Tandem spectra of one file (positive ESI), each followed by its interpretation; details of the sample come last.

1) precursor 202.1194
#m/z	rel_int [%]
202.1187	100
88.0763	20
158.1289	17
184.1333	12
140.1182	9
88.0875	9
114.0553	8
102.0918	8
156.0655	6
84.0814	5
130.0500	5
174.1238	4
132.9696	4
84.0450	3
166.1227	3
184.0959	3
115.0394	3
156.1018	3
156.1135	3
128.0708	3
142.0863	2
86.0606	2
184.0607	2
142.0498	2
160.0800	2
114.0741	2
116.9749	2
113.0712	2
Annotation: Losses from the precursor: CO to 174.1238, CO2 to 158.1289, CH2O2 to 156.1135. Small ions: 158.1289 C7H16N3O+, 140.1182 C7H14N3+, 114.0553 C5H8NO2+, 88.0875 C3H10N3+, 88.0763 C4H10NO+. No formula scored well. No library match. Retention 27 s.

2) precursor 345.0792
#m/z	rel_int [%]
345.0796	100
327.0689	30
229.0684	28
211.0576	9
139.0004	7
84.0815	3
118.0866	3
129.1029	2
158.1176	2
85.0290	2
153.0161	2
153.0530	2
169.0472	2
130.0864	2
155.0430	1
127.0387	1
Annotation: Losses from the precursor: H2O to 327.0689. Small ions: 130.0864 C6H12NO2+, 129.1029 C6H13N2O+, 118.0866 C5H12NO2+, 85.0290 C4H5O2+, 84.0815 C5H10N+. No formula scored well. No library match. Retention 23 s.

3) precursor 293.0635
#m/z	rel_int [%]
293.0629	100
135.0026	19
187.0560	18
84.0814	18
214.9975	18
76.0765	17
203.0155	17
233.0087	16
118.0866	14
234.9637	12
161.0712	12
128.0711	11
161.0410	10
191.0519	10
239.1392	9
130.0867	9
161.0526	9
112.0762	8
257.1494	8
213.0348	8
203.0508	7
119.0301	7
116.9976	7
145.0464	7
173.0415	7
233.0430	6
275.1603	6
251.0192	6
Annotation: Losses from the precursor: C2H4O2 to 233.0430. Small ions: 130.0867 C6H12NO2+, 128.0711 C6H10NO2+, 118.0866 C5H12NO2+, 84.0814 C5H10N+, 76.0765 C3H10NO+. Often a marker: 84.0814 (lysine or pipecolate immonium); isomers are possible. No formula scored well. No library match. Retention 21 s.

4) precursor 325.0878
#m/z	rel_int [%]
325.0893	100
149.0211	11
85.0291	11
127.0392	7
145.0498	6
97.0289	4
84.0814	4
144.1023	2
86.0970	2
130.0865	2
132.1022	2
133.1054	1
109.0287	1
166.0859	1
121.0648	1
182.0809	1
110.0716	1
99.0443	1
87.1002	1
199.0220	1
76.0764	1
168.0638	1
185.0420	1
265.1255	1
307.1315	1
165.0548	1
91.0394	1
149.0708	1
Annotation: Small ions: 145.0498 C6H9O4+, 127.0392 C6H7O3+, 97.0289 C5H5O2+, 85.0291 C4H5O2+, 84.0814 C5H10N+. Often a marker: 84.0814 (lysine or pipecolate immonium); isomers are possible. No formula scored well. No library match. Retention 29 s.

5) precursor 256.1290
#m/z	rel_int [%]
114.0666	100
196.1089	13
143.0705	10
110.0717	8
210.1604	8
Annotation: Losses from the precursor: C2H4O2 to 196.1089. Assigned ions: 196.1089 C9H14N3O2+, 114.0666 C4H8N3O+. Best ion formula, uncertain: C11H18N3O4+. Confidence 0.57. Retention 30 s.

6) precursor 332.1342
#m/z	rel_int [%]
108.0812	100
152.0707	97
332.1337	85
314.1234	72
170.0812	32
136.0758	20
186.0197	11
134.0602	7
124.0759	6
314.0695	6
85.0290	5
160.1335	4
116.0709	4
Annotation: Losses from the precursor: H2O to 314.1234, C6H10O5 to 170.0812, C6H12O6 to 152.0707. Tentatively Pyridoxine + O-Hex, Cc1ncc(COC2OC(CO)C(O)C(O)C2O)c(CO)c1O or a related isomer (C14H21NO8, [M+H]+). Confidence 0.67. Retention 27 s.
Possible structures for C14H21NO8 [M+H]+ (probability): 0.24 Pyridoxine + O-Hex, Cc1ncc(COC2OC(CO)C(O)C(O)C2O)c(CO)c1O | 0.06 Cc1ncc(COCC2OC(O)C(O)C(O)C2O)c(CO)c1O | 0.04 Cc1ncc(COC2(CO)OC(CO)C(O)C2O)c(CO)c1O | 0.66 not listed

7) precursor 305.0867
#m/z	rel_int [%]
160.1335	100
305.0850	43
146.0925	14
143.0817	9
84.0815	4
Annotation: Small ions: 146.0925 C5H12N3O2+, 143.0817 C6H11N2O2+. No formula scored well. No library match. Retention 23 s.

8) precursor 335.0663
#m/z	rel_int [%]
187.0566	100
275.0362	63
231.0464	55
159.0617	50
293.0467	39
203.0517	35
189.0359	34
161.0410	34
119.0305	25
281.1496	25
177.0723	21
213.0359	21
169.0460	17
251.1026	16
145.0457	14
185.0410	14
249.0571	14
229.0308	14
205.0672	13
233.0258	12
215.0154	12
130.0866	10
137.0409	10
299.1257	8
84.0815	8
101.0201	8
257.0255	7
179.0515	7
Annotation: Small ions: 130.0866 C6H12NO2+, 84.0815 C5H10N+. No formula scored well. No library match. Retention 24 s.

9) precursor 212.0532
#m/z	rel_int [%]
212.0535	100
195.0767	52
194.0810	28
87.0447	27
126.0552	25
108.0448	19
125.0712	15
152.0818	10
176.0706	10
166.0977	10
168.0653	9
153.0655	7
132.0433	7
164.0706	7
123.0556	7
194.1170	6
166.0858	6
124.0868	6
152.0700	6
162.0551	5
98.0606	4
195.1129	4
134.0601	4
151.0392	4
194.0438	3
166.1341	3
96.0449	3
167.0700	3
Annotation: Ion formula C7H11NNaO5+; adduct and structure open. This ion alone may not settle the call. Retention 28 s.

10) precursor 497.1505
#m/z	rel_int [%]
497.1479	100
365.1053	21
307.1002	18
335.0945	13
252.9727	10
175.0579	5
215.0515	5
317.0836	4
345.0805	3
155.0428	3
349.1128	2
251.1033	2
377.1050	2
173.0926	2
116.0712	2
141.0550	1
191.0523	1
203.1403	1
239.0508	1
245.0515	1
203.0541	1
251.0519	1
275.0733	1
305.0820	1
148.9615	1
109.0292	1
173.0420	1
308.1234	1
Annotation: Small ions: 173.0926 C7H13N2O3+, 141.0550 C7H9O3+, 116.0712 C5H10NO2+. No formula scored well. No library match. Retention 24 s.

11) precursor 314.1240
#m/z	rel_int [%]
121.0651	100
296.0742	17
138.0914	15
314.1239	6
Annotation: Losses from the precursor: C6H8O6 to 138.0914. Main product ions: 138.0914 C8H12NO+, 121.0651 C8H9O+. Tentatively Tyramine glucuronide, NCCc1ccc(OC2OC(C(=O)O)C(O)C(O)C2O)cc1 or a related isomer (C14H19NO7, [M+H]+). Confidence 0.61. Retention 24 s.
Possible structures for C14H19NO7 [M+H]+ (probability): 0.15 Tyramine glucuronide, NCCc1ccc(OC2OC(C(=O)O)C(O)C(O)C2O)cc1 | 0.85 not listed

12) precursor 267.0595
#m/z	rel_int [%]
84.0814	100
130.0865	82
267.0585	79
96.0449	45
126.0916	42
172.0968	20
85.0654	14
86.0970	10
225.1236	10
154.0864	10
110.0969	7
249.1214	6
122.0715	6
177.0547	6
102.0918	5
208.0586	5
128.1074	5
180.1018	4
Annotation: Small ions: 96.0449 C5H6NO+, 85.0654 C5H9O+, 84.0814 C5H10N+. Often a marker: 84.0814 (lysine or pipecolate immonium); isomers are possible. No formula scored well. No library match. Retention 25 s.

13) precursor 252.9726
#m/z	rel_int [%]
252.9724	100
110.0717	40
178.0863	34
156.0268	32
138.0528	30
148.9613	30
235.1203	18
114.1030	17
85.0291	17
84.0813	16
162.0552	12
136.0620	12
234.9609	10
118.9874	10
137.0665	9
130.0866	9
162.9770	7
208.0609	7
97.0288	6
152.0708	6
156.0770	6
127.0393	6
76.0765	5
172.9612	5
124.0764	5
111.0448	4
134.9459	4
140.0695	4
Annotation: No formula scored well. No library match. Retention 22 s.

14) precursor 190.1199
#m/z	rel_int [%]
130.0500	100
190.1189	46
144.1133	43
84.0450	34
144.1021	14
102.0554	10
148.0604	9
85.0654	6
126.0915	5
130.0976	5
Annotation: Small ions: 144.1133 C6H14N3O+, 144.1021 C7H14NO2+, 130.0500 C5H8NO3+, 102.0554 C4H8NO2+, 84.0450 C4H6NO+. Often a marker: 84.0450 (glutamate or glutamine fragment); isomers are possible. No formula scored well. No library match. Retention 25 s.

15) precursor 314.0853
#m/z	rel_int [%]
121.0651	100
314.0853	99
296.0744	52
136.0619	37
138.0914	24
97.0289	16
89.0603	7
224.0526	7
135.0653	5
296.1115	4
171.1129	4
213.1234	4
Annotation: Losses from the precursor: H2O to 296.0744. Small ions: 138.0914 C8H12NO+, 136.0619 C5H6N5+, 121.0651 C8H9O+, 97.0289 C5H5O2+, 89.0603 C4H9O2+. Often a marker: 136.0619 (protonated adenine); isomers are possible. No formula scored well. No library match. Retention 26 s.

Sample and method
Species: Mus musculus
Instrument: Q Exactive
Study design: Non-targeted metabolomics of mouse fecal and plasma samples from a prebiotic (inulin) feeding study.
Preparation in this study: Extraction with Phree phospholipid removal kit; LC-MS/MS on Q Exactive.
Treatment: inulin prebiotic
Extract: Phree phospholipid removal kit
Data set: Plasma and Fecal Samples
